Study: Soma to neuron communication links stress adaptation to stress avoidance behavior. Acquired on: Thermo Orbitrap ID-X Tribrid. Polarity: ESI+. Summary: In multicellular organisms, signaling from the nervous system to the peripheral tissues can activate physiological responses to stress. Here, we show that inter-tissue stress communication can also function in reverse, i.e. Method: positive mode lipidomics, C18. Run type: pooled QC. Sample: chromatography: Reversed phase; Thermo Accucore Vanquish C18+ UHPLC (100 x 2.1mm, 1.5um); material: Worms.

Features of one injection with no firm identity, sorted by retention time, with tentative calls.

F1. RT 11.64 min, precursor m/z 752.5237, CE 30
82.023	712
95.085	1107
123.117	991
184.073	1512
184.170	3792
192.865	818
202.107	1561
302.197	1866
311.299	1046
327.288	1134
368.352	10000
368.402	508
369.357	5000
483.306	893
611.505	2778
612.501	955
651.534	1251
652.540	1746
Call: Ion formula probably C42H75NO8P+. Confidence 0.61. The spectrum may be mixed.

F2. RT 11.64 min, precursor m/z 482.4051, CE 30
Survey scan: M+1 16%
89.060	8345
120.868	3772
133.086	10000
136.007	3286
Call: C25H56NO7+; most likely C25H52O7 as [M+NH4]+. No structure assigned. Class: Organooxygen compounds. This scan alone may not settle the call. Confidence 0.92.
Possible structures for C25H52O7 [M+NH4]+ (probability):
  CCCCCCCCCCCCCOCCOCCOCCOCCOCCOCCO, p=30%
  CCCCCCCCCCCC(C)OCCOCCOCCOCCOCCOCCO (in silico), p=4%
  CC(C)CCCCCCCCCCOCCOCCOCCOCCOCCOCCO, p=3%
  other, p=63%

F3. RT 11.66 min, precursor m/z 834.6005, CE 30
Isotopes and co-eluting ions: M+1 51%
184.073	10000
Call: C48H85NO8P+; most likely C48H84NO8P as [M+H]+. No structure assigned. Class: Glycerophospholipids. Confidence 0.98.

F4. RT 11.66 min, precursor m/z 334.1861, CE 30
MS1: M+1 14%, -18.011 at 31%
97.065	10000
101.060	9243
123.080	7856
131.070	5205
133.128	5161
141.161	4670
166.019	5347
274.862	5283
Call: Ion formula probably C15H28NO7+. This scan alone may not settle the call. Confidence 0.84.

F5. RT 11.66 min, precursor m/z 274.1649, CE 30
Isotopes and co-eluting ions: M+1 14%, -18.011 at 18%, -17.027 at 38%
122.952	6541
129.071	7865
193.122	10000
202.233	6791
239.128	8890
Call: Precursor loses H2O + NH3 to 239.128. Ion formula probably C13H24NO5+. This scan alone may not settle the call.

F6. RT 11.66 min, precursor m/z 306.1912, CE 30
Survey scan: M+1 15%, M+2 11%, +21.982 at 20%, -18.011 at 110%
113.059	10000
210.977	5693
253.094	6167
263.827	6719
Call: Ion formula probably C14H28NO6+. This scan alone may not settle the call. Much of the strong signal is not assigned to this ion.

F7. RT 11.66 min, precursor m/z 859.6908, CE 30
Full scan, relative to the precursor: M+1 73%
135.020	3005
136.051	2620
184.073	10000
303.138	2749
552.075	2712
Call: C48H96N2O8P+; most likely C48H92NO8P as [M+NH4]+. No structure assigned. This scan alone may not settle the call. Confidence 0.77.

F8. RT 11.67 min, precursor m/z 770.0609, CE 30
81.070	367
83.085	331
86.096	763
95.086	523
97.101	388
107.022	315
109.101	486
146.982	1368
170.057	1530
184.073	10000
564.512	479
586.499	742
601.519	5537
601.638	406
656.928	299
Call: Small ions: 95.086 C7H11+, 86.096 C5H12N+. The spectrum may be mixed.

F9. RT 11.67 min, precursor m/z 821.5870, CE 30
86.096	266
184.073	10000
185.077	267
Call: Ion formula probably C47H83NO8P+.

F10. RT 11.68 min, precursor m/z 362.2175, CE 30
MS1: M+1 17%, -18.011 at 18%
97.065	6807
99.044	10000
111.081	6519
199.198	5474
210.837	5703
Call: Ion formula probably C17H32NO7+. This scan alone may not settle the call. Confidence 0.88.
Possible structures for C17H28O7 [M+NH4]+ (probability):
  [6-oxo-6-(2-prop-2-enoyloxyethoxy)hexyl] 6-hydroxyhexanoate, C=CC(=O)OCCOC(=O)CCCCCOC(=O)CCCCCO, p=15%
  other, p=85%

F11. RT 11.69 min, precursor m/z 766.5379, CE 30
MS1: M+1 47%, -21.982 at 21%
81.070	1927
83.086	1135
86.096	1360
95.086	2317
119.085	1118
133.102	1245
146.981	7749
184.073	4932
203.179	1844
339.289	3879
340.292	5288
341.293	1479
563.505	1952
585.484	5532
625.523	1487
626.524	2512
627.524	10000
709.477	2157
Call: Ion formula probably C43H77NO8P+. Class: Glycerophospholipids. Confidence 0.89.

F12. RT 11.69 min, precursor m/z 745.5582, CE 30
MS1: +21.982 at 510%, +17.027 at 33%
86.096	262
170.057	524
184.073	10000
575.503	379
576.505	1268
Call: Tentatively CCCCCCC=CCCCCCCCC(=O)OCC(COP(=O)(O)OCCN(C)C)OC(=O)CCCCCCCCC=CCCCCCCC or a related isomer (C41H78NO8P, [M+H]+). The selected precursor is its M+1 isotope peak. Confidence 0.52.

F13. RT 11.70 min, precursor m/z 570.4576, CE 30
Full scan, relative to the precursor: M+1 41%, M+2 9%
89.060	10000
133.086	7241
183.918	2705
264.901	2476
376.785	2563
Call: C29H64NO9+; most likely C29H60O9 as [M+NH4]+. No structure assigned. Class: Organooxygen compounds. This scan alone may not settle the call. Confidence 0.86.
Possible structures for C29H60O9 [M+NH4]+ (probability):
  CCCCCCCCCCCCCOCCOCCOCCOCCOCCOCCOCCOCCO, p=29%
  CC(C)CCCCCCCCCCOCCOCCOCCOCCOCCOCCOCCOCCO, p=4%
  CCCCCCCCCCCCOCC(C)OCCOCCOCCOCCOCCOCCOCCO, p=3%
  other, p=64%

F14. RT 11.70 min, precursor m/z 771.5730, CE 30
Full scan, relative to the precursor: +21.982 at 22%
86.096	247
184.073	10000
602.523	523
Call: Tentatively PE-NMe2(18:2(9Z,12Z)/18:1(9Z)), CCCCCC=CCC=CCCCCCCCC(=O)OCC(COP(=O)(O)OCCN(C)C)OC(=O)CCCCCCCC=CCCCCCCCC or a related isomer (C43H80NO8P, [M+H]+). Class: Glycerophospholipids. The selected precursor is its M+1 isotope peak. Confidence 0.52.

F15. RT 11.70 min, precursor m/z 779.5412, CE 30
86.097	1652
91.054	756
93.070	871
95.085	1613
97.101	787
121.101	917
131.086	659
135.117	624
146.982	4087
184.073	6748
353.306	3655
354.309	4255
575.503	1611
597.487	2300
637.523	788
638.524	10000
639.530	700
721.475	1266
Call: The ion is C44H77NO8P+. The selected precursor is its M+1 isotope peak.

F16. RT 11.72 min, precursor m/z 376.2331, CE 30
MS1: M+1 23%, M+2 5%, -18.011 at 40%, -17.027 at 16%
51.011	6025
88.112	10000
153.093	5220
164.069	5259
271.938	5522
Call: Ion formula probably C18H34NO7+. This scan alone may not settle the call. Confidence 0.88.

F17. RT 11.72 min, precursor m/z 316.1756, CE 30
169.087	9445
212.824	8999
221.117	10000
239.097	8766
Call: Ion formula probably C15H26NO6+. This ion alone may not settle the call. Confidence 0.72. The spectrum may be mixed.

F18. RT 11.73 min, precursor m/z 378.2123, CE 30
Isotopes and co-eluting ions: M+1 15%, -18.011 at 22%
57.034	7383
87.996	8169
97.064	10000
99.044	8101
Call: Ion formula probably C17H32NO8+. This scan alone may not settle the call. Confidence 0.77.

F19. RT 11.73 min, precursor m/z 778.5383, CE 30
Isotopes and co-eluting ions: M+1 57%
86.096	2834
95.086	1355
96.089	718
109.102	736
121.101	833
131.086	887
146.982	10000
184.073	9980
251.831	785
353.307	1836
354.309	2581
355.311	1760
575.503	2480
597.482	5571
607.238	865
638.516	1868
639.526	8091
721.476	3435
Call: Ion formula probably C44H77NO8P+. Confidence 0.87.

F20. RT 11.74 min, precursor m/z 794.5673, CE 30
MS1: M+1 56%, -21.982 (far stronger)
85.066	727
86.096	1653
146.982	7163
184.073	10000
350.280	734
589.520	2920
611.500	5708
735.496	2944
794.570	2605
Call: Ion formula probably C43H82NNaO8P+. Confidence 0.67.

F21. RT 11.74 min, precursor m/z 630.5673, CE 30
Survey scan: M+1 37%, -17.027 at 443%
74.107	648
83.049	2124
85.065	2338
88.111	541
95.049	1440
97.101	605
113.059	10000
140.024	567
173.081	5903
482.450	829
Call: C37H76NO6+; most likely C37H72O6 as [M+NH4]+. No structure assigned. Confidence 0.80.
Possible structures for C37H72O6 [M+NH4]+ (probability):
  CC(=O)OC1CC(O)C(OC(C)CCCCCCCCCCCCCCCCCCCCCCCCCC(C)O)OC1C (in silico), p=12%
  other, p=88%

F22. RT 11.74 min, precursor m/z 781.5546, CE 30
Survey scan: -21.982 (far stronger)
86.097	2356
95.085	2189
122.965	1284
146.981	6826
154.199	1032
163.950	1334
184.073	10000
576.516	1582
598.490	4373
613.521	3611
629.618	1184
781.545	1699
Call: The ion is C42H80NNaO8P+. The selected precursor is its M+1 isotope peak. Confidence 0.94.

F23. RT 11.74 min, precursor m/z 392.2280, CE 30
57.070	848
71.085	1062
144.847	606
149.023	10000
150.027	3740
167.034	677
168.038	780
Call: Ion formula probably C18H34NO8+. This spectrum alone may not be enough to confirm it. Confidence 0.72. The spectrum may be mixed.

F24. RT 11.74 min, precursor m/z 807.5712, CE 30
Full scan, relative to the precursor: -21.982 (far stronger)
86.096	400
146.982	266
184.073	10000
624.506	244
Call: Ion formula probably C44H82NNaO8P+. Class: Glycerophospholipids. The selected precursor is its M+1 isotope peak. Confidence 0.87.

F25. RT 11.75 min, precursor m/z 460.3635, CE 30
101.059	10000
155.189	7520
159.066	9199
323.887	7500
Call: The ion is C25H50NO6+. This scan alone may not settle the call. The spectrum may be mixed.
